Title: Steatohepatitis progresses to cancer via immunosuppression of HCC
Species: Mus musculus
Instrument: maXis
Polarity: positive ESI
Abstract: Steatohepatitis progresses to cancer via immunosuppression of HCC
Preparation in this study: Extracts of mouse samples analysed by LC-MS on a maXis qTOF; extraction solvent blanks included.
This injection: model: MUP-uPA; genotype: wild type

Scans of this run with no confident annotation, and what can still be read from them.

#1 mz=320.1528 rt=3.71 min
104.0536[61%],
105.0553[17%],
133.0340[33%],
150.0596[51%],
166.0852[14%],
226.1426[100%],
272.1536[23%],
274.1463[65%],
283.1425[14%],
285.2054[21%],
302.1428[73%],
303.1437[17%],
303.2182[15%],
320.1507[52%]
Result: Mass differences fit H2O to 302.1428. No formula scored well. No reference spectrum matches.

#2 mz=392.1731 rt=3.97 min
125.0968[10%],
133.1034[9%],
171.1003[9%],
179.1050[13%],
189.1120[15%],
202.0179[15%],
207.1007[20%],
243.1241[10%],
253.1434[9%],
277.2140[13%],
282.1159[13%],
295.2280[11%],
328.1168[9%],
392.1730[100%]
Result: Fragments with one fitting formula: 125.0968 C8H13O+. No formula scored well. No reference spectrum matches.

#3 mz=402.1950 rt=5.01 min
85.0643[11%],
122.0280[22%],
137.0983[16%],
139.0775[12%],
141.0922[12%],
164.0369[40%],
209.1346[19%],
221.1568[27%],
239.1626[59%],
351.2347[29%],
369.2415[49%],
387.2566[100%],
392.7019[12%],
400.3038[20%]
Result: Fragments with one fitting formula: 141.0922 C8H13O2+. No formula scored well. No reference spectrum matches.
